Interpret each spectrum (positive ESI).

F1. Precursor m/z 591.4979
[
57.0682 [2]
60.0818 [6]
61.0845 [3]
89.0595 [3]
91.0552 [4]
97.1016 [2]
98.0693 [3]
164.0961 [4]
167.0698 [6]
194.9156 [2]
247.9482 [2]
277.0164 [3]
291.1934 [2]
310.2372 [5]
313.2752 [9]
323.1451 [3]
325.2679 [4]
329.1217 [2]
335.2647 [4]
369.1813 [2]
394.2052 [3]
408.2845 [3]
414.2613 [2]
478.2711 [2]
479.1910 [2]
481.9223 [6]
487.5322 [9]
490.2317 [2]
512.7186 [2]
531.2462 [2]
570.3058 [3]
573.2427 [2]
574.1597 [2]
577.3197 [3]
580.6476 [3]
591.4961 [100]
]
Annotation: Unknown. Observed at 937 s.

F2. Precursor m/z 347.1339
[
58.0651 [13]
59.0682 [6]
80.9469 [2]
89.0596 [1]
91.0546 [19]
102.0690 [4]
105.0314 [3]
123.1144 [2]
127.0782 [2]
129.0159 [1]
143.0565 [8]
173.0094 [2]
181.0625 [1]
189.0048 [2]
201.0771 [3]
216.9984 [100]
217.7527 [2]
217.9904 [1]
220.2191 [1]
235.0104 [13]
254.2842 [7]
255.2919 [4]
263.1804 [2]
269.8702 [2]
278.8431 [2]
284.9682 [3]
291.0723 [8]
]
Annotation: No annotation. Observed at 947 s.

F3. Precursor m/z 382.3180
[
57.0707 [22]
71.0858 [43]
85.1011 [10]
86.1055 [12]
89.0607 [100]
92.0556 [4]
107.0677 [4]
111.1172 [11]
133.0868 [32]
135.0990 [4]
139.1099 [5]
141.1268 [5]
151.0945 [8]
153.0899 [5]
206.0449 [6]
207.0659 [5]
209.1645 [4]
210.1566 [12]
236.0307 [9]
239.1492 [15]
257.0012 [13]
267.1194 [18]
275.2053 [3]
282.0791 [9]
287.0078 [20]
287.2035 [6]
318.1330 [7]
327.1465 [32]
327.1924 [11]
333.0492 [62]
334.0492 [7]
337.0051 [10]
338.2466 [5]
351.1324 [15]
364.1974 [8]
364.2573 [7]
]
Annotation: Likely formula C19H40O6 ([M+NH4]+, ion C19H44NO6+). Class: Organooxygen compounds. Estimated probability 0.74. Observed at 958 s.
Candidates for C19H40O6 [M+NH4]+, with the chance of each: 3,6,9,12,15-Pentaoxatetracosan-1-ol, CCCCCCCCCOCCOCCOCCOCCOCCO 0.39 | CCCCCCCC(C)OCCOCCOCCOCCOCCO 0.04 | CCCCCCC(C)COCCOCCOCCOCCOCCO 0.03 | CCC(C)CCCCCOCCOCCOCCOCCOCCO 0.03 | other 0.51
Peak assignments: 57.0707 = C4H9+ | 71.0858 = C5H11+ | 85.1011 = C6H13+ | 89.0607 = C4H9O2+ | 111.1172 = C8H15+ | 133.0868 = C6H13O3+ | 141.1268 = C9H17O+ | 239.1492 = C10H23O6+ (C9H21N lost)

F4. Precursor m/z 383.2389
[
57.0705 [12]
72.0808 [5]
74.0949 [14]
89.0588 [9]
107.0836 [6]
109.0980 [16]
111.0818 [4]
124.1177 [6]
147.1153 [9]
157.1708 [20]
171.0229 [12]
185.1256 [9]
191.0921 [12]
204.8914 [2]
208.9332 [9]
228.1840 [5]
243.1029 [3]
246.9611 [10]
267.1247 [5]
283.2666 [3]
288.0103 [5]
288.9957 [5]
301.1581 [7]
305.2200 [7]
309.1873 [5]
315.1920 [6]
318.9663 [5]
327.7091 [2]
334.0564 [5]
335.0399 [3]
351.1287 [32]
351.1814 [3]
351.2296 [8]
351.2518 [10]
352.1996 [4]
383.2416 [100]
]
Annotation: Not annotated. Observed at 961 s.

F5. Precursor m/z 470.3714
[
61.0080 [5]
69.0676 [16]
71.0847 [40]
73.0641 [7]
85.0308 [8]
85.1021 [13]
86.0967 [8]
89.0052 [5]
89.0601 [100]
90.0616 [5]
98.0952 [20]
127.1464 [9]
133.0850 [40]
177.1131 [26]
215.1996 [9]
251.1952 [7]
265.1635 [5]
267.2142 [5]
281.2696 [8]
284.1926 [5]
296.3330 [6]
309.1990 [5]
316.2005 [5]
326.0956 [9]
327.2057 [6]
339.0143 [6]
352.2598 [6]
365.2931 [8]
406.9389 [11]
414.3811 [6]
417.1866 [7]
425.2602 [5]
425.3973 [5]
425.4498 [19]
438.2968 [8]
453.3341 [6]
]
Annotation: Likely formula C23H48O8 ([M+NH4]+, ion C23H52NO8+). Observed at 963 s.

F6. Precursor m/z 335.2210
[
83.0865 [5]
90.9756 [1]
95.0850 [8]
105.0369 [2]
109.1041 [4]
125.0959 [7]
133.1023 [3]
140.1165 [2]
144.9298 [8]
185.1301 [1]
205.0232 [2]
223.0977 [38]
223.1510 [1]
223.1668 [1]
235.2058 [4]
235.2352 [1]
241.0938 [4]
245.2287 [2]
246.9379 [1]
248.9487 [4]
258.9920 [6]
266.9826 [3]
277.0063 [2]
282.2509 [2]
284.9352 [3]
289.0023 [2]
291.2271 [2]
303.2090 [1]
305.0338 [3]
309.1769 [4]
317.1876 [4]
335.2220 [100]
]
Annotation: Tentative composition C18H32NaO4+. Observed at 967 s.

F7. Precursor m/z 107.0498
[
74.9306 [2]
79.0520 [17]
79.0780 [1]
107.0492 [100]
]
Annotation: Tentative composition C7H7O+. Observed at 973 s.

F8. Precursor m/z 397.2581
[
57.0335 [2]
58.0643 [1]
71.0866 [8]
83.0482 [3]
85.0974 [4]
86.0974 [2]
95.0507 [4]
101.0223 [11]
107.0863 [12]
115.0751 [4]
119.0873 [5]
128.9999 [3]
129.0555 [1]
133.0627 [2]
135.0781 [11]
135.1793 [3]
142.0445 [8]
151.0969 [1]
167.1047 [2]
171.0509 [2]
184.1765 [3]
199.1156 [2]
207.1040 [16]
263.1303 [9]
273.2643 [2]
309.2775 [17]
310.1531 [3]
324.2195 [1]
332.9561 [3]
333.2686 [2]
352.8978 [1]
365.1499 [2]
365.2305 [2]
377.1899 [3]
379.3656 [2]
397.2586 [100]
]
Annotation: Neutral losses: CH4O to 365.2305. Observed at 974 s.

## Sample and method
Source: Mus musculus
Instrument: 6545 Q-TOF LC/MS
Study design: Bronchoalveolar lavage fluid from mice with or without induced acute respiratory distress syndrome (ARDS) was profiled by untargeted metabolomics. ARDS mice were treated with engineered extracellular vesicles carrying IL10 or IL4, compared with LPS-only and sham groups and healthy controls.
Preparation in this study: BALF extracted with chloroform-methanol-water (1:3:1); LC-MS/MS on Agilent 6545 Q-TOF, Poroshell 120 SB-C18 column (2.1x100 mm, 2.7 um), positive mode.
Extract: chloroform-methanol-water (1:3:1)
Health: ARDS model
Treatment: sham (no EV treatment)
Latitude and longitude as deposited: 40.00 N, 83.02 W
Material: bronchoalveolar lavage fluid
Dataset: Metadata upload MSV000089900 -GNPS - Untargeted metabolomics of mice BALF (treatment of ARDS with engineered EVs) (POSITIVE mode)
